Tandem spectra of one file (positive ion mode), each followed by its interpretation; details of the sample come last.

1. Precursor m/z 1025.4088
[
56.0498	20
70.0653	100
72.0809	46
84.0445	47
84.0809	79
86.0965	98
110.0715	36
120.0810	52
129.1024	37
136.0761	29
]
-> By mass alone: 136.0761 C8H10NO+, 129.1024 C6H13N2O+, 120.0810 C8H10N+, 110.0715 C5H8N3+, 86.0965 C5H12N+, 84.0809 C5H10N+, 84.0445 C4H6NO+, 72.0809 C4H10N+, 70.0653 C4H8N+, 56.0498 C3H6N+. Possible markers: 136.0761 (tyrosine immonium), 120.0810 (phenylalanine immonium), 110.0715 (histidine immonium). No confident formula. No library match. RT = 5.3 min

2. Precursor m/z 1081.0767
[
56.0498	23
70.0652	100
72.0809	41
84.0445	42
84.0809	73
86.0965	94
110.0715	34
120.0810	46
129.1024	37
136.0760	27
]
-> By mass alone: 136.0760 C8H10NO+, 129.1024 C6H13N2O+, 120.0810 C8H10N+, 110.0715 C5H8N3+, 86.0965 C5H12N+, 84.0809 C5H10N+, 84.0445 C4H6NO+, 72.0809 C4H10N+, 70.0652 C4H8N+, 56.0498 C3H6N+. Possible markers: 136.0760 (tyrosine immonium), 120.0810 (phenylalanine immonium), 110.0715 (histidine immonium). No confident formula. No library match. RT = 5.3 min

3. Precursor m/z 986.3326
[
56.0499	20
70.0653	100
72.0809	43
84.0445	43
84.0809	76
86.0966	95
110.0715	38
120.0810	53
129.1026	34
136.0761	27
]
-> By mass alone: 136.0761 C8H10NO+, 129.1026 C6H13N2O+, 120.0810 C8H10N+, 110.0715 C5H8N3+, 86.0966 C5H12N+, 84.0809 C5H10N+, 84.0445 C4H6NO+, 72.0809 C4H10N+, 70.0653 C4H8N+, 56.0499 C3H6N+. Possible markers: 136.0761 (tyrosine immonium), 120.0810 (phenylalanine immonium), 110.0715 (histidine immonium). No confident formula. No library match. RT = 5.4 min

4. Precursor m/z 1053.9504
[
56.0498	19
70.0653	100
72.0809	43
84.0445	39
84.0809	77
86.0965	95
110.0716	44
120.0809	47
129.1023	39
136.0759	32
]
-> By mass alone: 136.0759 C8H10NO+, 129.1023 C6H13N2O+, 120.0809 C8H10N+, 86.0965 C5H12N+, 84.0809 C5H10N+, 84.0445 C4H6NO+, 72.0809 C4H10N+, 70.0653 C4H8N+, 56.0498 C3H6N+. Possible markers: 136.0759 (tyrosine immonium), 120.0809 (phenylalanine immonium), 86.0965 (leucine or isoleucine immonium). No confident formula. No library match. RT = 5.4 min

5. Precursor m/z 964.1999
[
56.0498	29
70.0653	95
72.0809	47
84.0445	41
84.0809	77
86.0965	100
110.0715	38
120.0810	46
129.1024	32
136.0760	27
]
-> By mass alone: 136.0760 C8H10NO+, 129.1024 C6H13N2O+, 120.0810 C8H10N+, 110.0715 C5H8N3+, 86.0965 C5H12N+, 84.0809 C5H10N+, 84.0445 C4H6NO+, 72.0809 C4H10N+, 70.0653 C4H8N+, 56.0498 C3H6N+. Possible markers: 136.0760 (tyrosine immonium), 120.0810 (phenylalanine immonium), 110.0715 (histidine immonium). No confident formula. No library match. RT = 5.4 min

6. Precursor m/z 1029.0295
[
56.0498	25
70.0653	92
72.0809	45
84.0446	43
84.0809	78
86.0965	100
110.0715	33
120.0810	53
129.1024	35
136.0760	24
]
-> By mass alone: 136.0760 C8H10NO+, 129.1024 C6H13N2O+, 120.0810 C8H10N+, 110.0715 C5H8N3+, 86.0965 C5H12N+, 84.0809 C5H10N+, 84.0446 C4H6NO+, 72.0809 C4H10N+, 70.0653 C4H8N+, 56.0498 C3H6N+. Possible markers: 136.0760 (tyrosine immonium), 120.0810 (phenylalanine immonium), 110.0715 (histidine immonium). No confident formula. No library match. RT = 5.4 min

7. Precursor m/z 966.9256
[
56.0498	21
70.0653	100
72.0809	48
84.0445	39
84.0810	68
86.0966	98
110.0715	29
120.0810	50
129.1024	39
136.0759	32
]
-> By mass alone: 136.0759 C8H10NO+, 129.1024 C6H13N2O+, 120.0810 C8H10N+, 110.0715 C5H8N3+, 86.0966 C5H12N+, 84.0810 C5H10N+, 84.0445 C4H6NO+, 72.0809 C4H10N+, 70.0653 C4H8N+, 56.0498 C3H6N+. Possible markers: 136.0759 (tyrosine immonium), 120.0810 (phenylalanine immonium), 110.0715 (histidine immonium). No confident formula. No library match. RT = 5.5 min

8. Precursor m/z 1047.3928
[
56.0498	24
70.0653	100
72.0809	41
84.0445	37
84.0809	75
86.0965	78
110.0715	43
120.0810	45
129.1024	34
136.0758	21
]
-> By mass alone: 136.0758 C8H10NO+, 129.1024 C6H13N2O+, 120.0810 C8H10N+, 110.0715 C5H8N3+, 86.0965 C5H12N+, 84.0809 C5H10N+, 84.0445 C4H6NO+, 72.0809 C4H10N+, 70.0653 C4H8N+, 56.0498 C3H6N+. Possible markers: 136.0758 (tyrosine immonium), 120.0810 (phenylalanine immonium), 110.0715 (histidine immonium). No confident formula. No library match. RT = 5.5 min

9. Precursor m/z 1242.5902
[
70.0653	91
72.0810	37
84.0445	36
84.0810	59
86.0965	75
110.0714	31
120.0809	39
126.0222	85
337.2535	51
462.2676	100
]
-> By mass alone: 120.0809 C8H10N+, 110.0714 C5H8N3+, 86.0965 C5H12N+, 84.0810 C5H10N+, 84.0445 C4H6NO+, 72.0810 C4H10N+, 70.0653 C4H8N+. Possible markers: 120.0809 (phenylalanine immonium), 110.0714 (histidine immonium), 86.0965 (leucine or isoleucine immonium). No confident formula. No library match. RT = 5.5 min

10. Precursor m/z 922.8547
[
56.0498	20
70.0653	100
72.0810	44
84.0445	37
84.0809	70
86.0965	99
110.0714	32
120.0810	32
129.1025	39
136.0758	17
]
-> By mass alone: 136.0758 C8H10NO+, 129.1025 C6H13N2O+, 120.0810 C8H10N+, 110.0714 C5H8N3+, 86.0965 C5H12N+, 84.0809 C5H10N+, 84.0445 C4H6NO+, 72.0810 C4H10N+, 70.0653 C4H8N+, 56.0498 C3H6N+. Possible markers: 136.0758 (tyrosine immonium), 120.0810 (phenylalanine immonium), 110.0714 (histidine immonium). No confident formula. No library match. RT = 5.6 min

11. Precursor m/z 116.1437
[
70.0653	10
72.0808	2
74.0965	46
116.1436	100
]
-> Likely formula C7H17N ([M+H]+, ion C7H18N+). Class: Organonitrogen compounds. Estimated probability 0.89. RT = 5.7 min.
Structure candidates for C7H17N [M+H]+, most likely first: Butylisopropylamine, CCCCNC(C)C: 0.17 | methanidyl(dipropyl)azanium, [CH2-][NH+](CCC)CCC: 0.03 | something else: 0.80
Peaks: 72.0808 = C4H10N+ loss of C3H8 | 74.0965 = C4H12N+ loss of C3H6 | 116.1436 = C7H18N+ (precursor)

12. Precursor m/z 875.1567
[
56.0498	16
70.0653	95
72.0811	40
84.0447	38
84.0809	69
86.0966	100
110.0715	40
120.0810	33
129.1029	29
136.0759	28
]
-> By mass alone: 136.0759 C8H10NO+, 129.1029 C6H13N2O+, 120.0810 C8H10N+, 110.0715 C5H8N3+, 86.0966 C5H12N+, 84.0809 C5H10N+, 84.0447 C4H6NO+, 72.0811 C4H10N+, 70.0653 C4H8N+, 56.0498 C3H6N+. Possible markers: 136.0759 (tyrosine immonium), 120.0810 (phenylalanine immonium), 110.0715 (histidine immonium). No confident formula. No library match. RT = 5.7 min

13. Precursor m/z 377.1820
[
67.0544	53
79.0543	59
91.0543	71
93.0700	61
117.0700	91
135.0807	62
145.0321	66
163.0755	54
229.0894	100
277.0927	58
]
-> By mass alone: 135.0807 C9H11O+, 117.0700 C9H9+, 93.0700 C7H9+, 91.0543 C7H7+, 79.0543 C6H7+, 67.0544 C5H7+. Possible markers: 91.0543 (benzyl or tropylium). Formula candidates: C18H33O4S2+ (100% of fragment height); C18H25N4O5+ (86% of fragment height). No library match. RT = 5.9 min

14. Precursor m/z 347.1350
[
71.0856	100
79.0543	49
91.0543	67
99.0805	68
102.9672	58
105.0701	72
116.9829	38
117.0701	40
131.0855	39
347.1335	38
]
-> Best ion formula, uncertain: C15H23O9+. Estimated probability 0.54. RT = 6.2 min.
Peaks: 71.0856 = C5H11+ | 79.0543 = C6H7+ | 91.0543 = C7H7+ | 99.0805 = C6H11O+ | 105.0701 = C8H9+ | 116.9829 = C3HO5+ | 117.0701 = C9H9+ | 131.0855 = C10H11+ | 347.1335 = C15H23O9+ (precursor)

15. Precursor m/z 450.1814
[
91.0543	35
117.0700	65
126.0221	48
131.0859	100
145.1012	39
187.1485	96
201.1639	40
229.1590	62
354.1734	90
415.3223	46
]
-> By mass alone: 145.1012 C11H13+, 131.0859 C10H11+, 117.0700 C9H9+, 91.0543 C7H7+. Possible markers: 91.0543 (benzyl or tropylium). Formula candidates: C28H24N3O3+ (94% of fragment height). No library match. RT = 6.3 min

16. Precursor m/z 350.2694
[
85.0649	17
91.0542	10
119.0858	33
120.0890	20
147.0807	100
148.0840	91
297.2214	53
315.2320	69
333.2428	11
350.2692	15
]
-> Likely formula C21H32O3 ([M+NH4]+, ion C21H36NO3+). Estimated probability 0.87. RT = 7.4 min.
Structure candidates for C21H32O3 [M+NH4]+, most likely first: 11alpha-Hydroxy-5beta-pregnane-3,20-dione, CC(=O)C1CCC2C3CCC4CC(=O)CCC4(C)C3C(O)CC12C: 0.25 | CC(=O)C1CCC2C3CC4OC45CC(O)CCC5(C)C3CCC12C: 0.06 | CC(=O)C1CCC2C3CCC4CC(=O)CC(O)C4(C)C3CCC12C: 0.06 | CC(=O)C1CCC2C3CCC4CC(=O)CCC4(C)C3(O)CCC12C: 0.05 | 12-hydroxypregnane-3,20-dione, CC(=O)C1CCC2C3CCC4CC(=O)CCC4(C)C3CC(O)C12C: 0.05 | something else: 0.53
Peaks: 85.0649 = C5H9O+ | 91.0542 = C7H7+ | 119.0858 = C9H11+ | 147.0807 = C10H11O+ | 297.2214 = C21H29O+ loss of 2 H2O + NH3 | 315.2320 = C21H31O2+ loss of H2O + NH3 | 333.2428 = C21H33O3+ loss of NH3 | 350.2692 = C21H36NO3+ (precursor)

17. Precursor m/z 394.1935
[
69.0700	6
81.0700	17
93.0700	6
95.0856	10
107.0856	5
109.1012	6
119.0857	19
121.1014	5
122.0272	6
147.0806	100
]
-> By mass alone: 119.0857 C9H11+, 109.1012 C8H13+, 107.0856 C8H11+, 95.0856 C7H11+, 93.0700 C7H9+, 81.0700 C6H9+, 69.0700 C5H9+. Formula candidates: C25H29ClNO+ (93% of fragment height). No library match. RT = 7.4 min

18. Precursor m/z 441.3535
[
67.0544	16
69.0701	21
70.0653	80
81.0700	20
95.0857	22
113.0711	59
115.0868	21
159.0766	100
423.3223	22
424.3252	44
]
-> Best ion formula, uncertain: C24H46N3O4+. What was isolated is the M+1 isotope of that ion. Estimated probability 0.65. RT = 7.9 min

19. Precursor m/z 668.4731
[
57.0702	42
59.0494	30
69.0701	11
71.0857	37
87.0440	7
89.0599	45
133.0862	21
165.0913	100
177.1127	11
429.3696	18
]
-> By mass alone: 133.0862 C6H13O3+, 89.0599 C4H9O2+, 87.0440 C4H7O2+, 71.0857 C5H11+, 69.0701 C5H9+, 59.0494 C3H7O+, 57.0702 C4H9+. Possible markers: 133.0862 (polyethylene glycol unit), 89.0599 (polyethylene glycol unit). No confident formula. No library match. RT = 8.2 min

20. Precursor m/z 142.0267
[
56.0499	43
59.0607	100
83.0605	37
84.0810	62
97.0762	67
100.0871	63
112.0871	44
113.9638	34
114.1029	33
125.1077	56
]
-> No confident formula. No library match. RT = 8.8 min

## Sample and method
Sample origin: Mus musculus
Instrument: Q Exactive
Study: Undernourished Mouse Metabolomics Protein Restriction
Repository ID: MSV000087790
